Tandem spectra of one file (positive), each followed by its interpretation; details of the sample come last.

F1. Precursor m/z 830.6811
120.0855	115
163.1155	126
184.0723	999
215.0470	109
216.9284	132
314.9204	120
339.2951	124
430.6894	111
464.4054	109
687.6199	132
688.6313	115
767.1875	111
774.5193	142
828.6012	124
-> Best ion formula, uncertain: C47H94N2O7P+. The selected precursor is its M+1 isotope peak. RT = 446 s

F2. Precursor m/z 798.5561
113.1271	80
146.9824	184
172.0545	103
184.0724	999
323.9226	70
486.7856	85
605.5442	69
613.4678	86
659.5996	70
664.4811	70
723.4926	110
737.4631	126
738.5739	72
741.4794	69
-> Best ion formula, uncertain: C44H81NO9P+. This scan alone may not settle the call. Confidence 0.64. RT = 483 s.
Peaks:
  m/z 723.4926 C41H72O8P+ (C3H9NO lost)
  m/z 659.5996 C43H79O4+
  m/z 146.9824 C4H4O4P+

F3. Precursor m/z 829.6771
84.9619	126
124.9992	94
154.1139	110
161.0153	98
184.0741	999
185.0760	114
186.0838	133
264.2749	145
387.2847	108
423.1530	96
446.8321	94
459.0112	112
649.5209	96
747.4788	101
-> Best ion formula, uncertain: C47H94N2O7P+. Confidence 0.64. RT = 447 s.
Peaks:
  m/z 649.5209 C35H74N2O6P+
  m/z 124.9992 C2H6O4P+

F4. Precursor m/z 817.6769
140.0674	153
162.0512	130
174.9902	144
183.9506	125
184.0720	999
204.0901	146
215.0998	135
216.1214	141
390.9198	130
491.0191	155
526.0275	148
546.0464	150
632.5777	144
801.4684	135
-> Best ion formula, uncertain: C46H94N2O7P+. This scan alone may not settle the call. RT = 393 s

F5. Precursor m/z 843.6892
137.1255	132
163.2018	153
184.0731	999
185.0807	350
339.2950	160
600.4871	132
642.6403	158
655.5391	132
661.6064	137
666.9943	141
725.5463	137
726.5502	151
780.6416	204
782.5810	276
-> Best ion formula, uncertain: C48H96N2O7P+. This scan alone may not settle the call. RT = 483 s

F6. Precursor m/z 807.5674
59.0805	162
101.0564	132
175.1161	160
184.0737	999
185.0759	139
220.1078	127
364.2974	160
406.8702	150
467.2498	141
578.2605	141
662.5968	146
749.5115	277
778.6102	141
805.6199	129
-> Best ion formula, uncertain: C45H80N2O8P+. This scan alone may not settle the call. RT = 444 s

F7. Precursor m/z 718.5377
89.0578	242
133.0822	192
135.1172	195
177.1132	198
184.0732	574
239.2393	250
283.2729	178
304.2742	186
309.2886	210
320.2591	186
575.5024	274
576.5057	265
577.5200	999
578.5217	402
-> Best ion formula, uncertain: C39H77NO8P+. Likely class: Glycerophospholipids. Confidence 0.89. RT = 425 s.
Peaks:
  m/z 577.5200 C37H69O4+
  m/z 576.5057 C33H71NO4P+
  m/z 575.5024 C37H67O4+
  m/z 320.2591 C20H34NO2+
  m/z 135.1172 C10H15+

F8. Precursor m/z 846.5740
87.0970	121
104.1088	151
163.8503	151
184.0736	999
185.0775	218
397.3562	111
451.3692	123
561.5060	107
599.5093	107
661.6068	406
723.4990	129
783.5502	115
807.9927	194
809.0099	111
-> Best ion formula, uncertain: C47H86KNO7P+. Another ion of the same compound would help confirm this. Confidence 0.69. RT = 477 s

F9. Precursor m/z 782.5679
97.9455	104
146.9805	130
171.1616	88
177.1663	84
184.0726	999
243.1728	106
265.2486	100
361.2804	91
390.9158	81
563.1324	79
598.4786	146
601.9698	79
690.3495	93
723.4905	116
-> Likely the lipid PC 36:4 (C44H80NO8P, [M+H]+). Confidence 0.90. RT = 430 s.
Peaks:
  m/z 723.4905 C41H72O8P+ (C3H9N lost)
  m/z 243.1728 C17H23O+

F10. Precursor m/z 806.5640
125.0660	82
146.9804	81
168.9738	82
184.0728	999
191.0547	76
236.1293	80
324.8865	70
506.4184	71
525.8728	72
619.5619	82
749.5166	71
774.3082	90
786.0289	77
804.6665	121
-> Ion C46H81NO8P+, likely [M+H]+ of C46H80NO8P; structure open. Likely class: Glycerophospholipids. Confidence 0.74. RT = 451 s.
Peaks:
  m/z 619.5619 C40H75O4+
  m/z 506.4184 C31H56NO4+
  m/z 236.1293 C13H18NO3+

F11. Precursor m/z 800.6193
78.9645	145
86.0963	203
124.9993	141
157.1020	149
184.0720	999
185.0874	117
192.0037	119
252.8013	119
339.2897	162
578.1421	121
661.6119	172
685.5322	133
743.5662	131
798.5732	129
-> Best ion formula, uncertain: C45H87NO8P+. Confidence 0.74. RT = 476 s.
Peaks:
  m/z 661.6119 C43H81O4+
  m/z 339.2897 C21H39O3+
  m/z 192.0037 C5H7NO5P+
  m/z 157.1020 C12H13+
  m/z 124.9993 C2H6O4P+
  m/z 86.0963 C5H12N+

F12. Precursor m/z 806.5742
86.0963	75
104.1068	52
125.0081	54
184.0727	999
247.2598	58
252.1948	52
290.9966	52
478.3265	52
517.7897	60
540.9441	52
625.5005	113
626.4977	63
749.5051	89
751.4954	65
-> A weak lead: PC 38:6, C46H80NO8P, [M+H]+. Confidence 0.57. RT = 458 s.
Peaks:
  m/z 749.5051 C43H74O8P+ (C3H7N lost)
  m/z 478.3265 C24H49NO6P+
  m/z 252.1948 C15H26NO2+
  m/z 104.1068 C5H14NO+
  m/z 86.0963 C5H12N+

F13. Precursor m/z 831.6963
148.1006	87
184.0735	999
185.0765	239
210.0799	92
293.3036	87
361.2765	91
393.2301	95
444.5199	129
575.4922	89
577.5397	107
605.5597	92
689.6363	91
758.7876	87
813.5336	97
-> Ion C47H96N2O7P+, likely [M+NH4]+ of C47H92NO7P; structure open. Confidence 0.74. RT = 443 s.
Peaks:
  m/z 577.5397 C33H74N2O3P+
  m/z 575.4922 C32H68N2O4P+

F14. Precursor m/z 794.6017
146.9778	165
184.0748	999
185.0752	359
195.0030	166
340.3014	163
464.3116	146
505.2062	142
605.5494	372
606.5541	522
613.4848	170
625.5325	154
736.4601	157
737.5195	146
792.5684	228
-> A weak lead: PC O-38:5, C46H84NO7P, [M+H]+. This scan alone may not settle the call. Confidence 0.63. RT = 495 s.
Peaks:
  m/z 605.5494 C39H73O4+
  m/z 464.3116 C23H47NO6P+
  m/z 340.3014 C24H38N+
  m/z 195.0030 C5H8O6P+

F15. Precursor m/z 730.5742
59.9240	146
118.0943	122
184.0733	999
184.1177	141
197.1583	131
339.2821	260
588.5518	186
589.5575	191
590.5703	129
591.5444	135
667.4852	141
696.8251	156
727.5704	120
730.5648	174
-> Best ion formula, uncertain: C41H81NO7P+. RT = 443 s

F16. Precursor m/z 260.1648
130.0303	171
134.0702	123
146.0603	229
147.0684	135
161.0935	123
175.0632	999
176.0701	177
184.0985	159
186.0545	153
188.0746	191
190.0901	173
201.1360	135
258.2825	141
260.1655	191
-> [M+H]+ of C16H21NO2; best candidate, uncertain: 2-heptyl-3-hydroxy-4(1H)-Quinolone, CCCCCCCc1nc2ccccc2c(O)c1O. Likely class: Quinolines and derivatives. Confidence 0.70. RT = 506 s.
Peaks:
  m/z 260.1655 C16H22NO2+ (precursor)
  m/z 176.0701 C10H10NO2+ (C6H12 lost)
  m/z 146.0603 C9H8NO+
Possible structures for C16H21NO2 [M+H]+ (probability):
  2-heptyl-3-hydroxy-4(1H)-Quinolone, CCCCCCCc1nc2ccccc2c(O)c1O, p=70%
  something else, p=30%

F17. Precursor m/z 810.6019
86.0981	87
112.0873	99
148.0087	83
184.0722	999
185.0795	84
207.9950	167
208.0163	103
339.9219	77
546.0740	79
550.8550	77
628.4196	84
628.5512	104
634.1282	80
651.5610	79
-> Likely the lipid PC 38:4 (C46H84NO8P, [M+H]+). Confidence 0.84. RT = 417 s.
Peaks:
  m/z 208.0163 C9H7NO3P+
  m/z 185.0795 C9H13O4+

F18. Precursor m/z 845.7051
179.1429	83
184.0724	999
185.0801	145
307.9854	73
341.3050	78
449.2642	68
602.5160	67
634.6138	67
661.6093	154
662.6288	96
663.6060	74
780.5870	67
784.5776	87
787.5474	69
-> A weak lead: PC O-40:2, C48H94NO7P, [M+NH4]+. This scan alone may not settle the call. Confidence 0.67. RT = 522 s.
Peaks:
  m/z 634.6138 C41H80NO3+
  m/z 185.0801 C9H13O4+
  m/z 179.1429 C12H19O+

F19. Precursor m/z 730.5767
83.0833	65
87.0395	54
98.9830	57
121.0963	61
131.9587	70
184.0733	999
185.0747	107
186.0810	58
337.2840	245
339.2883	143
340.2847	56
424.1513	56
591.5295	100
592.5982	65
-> Best ion formula, uncertain: C41H81NO7P+. Confidence 0.57. RT = 484 s.
Peaks:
  m/z 592.5982 C39H78NO2+
  m/z 340.2847 C20H38NO3+
  m/z 339.2883 C21H39O3+
  m/z 337.2840 C18H42O3P+
  m/z 98.9830 H4O4P+

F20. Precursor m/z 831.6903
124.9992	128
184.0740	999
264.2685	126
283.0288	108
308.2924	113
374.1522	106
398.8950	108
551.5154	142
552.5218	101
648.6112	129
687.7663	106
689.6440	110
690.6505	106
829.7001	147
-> Best ion formula, uncertain: C47H96N2O7P+. RT = 464 s.
Peaks:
  m/z 690.6505 C41H89NO4P+
  m/z 648.6112 C45H78NO+
  m/z 551.5154 C34H67N2O3+
  m/z 308.2924 C20H38NO+
  m/z 264.2685 C18H34N+
  m/z 124.9992 C2H6O4P+

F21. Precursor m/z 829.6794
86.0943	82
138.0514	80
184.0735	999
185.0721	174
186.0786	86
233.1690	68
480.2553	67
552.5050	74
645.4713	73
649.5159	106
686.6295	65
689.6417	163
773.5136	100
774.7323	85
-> Ion C47H94N2O7P+, likely [M+NH4]+ of C47H90NO7P; structure open. Confidence 0.74. RT = 482 s.
Peaks:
  m/z 649.5159 C36H74O7P+

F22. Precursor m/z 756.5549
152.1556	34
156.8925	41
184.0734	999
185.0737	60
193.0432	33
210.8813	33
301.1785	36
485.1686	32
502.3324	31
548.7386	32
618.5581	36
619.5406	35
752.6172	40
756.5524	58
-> A weak lead: PC 34:3, C42H78NO8P, [M+H]+. This scan alone may not settle the call. Confidence 0.54. RT = 444 s

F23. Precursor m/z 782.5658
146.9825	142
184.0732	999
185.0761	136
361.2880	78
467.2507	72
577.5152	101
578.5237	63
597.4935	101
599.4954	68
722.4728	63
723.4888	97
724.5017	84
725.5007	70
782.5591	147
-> Ion C44H81NO8P+, likely [M+H]+ of C44H80NO8P; structure open. Likely class: Glycerophospholipids. Confidence 0.76. RT = 469 s.
Peaks:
  m/z 782.5591 C44H81NO8P+ (precursor)
  m/z 723.4888 C41H72O8P+ (C3H9N lost)
  m/z 577.5152 C37H69O4+
  m/z 146.9825 C4H4O4P+

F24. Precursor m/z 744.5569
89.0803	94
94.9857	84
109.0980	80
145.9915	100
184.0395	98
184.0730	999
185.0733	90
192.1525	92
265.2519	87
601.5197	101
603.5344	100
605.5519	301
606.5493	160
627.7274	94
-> Best ion formula, uncertain: C41H79NO8P+. Likely class: Glycerophospholipids. Confidence 0.74. RT = 453 s.
Peaks:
  m/z 605.5519 C39H73O4+
  m/z 603.5344 C39H71O4+
  m/z 601.5197 C39H69O4+
  m/z 265.2519 C18H33O+
  m/z 184.0395 C11H6NO2+

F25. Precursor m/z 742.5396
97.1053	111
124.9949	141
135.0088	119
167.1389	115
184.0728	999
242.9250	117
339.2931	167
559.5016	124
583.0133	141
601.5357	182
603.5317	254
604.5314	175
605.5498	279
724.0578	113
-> Best ion formula, uncertain: C41H77NO8P+. RT = 453 s.
Peaks:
  m/z 605.5498 C39H73O4+
  m/z 603.5317 C39H71O4+

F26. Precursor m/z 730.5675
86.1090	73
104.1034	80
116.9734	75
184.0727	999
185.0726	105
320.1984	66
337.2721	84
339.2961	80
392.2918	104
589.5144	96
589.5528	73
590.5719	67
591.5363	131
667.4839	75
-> Best ion formula, uncertain: C41H81NO7P+. This scan alone may not settle the call. Confidence 0.71. RT = 482 s.
Peaks:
  m/z 591.5363 C38H71O4+
  m/z 589.5528 C39H73O3+
  m/z 589.5144 C38H69O4+
  m/z 337.2721 C21H37O3+
  m/z 116.9734 C3H2O3P+

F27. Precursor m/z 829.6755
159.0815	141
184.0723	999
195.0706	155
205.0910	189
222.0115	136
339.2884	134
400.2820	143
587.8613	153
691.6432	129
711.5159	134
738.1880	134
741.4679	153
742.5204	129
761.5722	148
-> Best ion formula, uncertain: C47H94N2O7P+. This scan alone may not settle the call. Much of the strong signal is not assigned to this ion. RT = 421 s

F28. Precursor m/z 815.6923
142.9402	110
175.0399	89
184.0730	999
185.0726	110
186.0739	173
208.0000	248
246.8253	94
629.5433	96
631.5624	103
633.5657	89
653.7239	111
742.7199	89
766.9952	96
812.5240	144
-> A weak lead: SM 42:1;O2, C47H95N2O6P, [M+H]+. This scan alone may not settle the call. Confidence 0.68. RT = 406 s.
Peaks:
  m/z 633.5657 C36H78N2O4P+
  m/z 208.0000 C5H7NO6P+

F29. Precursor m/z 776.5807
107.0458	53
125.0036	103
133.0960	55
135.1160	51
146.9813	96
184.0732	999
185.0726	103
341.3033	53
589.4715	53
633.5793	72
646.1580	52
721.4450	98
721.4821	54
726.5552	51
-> A weak lead: PC 34:1;O, C42H82NO9P, [M+H]+. Confidence 0.57. RT = 481 s.
Peaks:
  m/z 633.5793 C41H77O4+
  m/z 341.3033 C21H41O3+
  m/z 135.1160 C10H15+

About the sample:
Acquired on: maXis
Study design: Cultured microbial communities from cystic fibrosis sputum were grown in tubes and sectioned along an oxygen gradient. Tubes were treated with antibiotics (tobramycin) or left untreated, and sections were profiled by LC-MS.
This injection: run type: blank
Title: 3D WinCF Tubes
Tags: cystic fibrosis
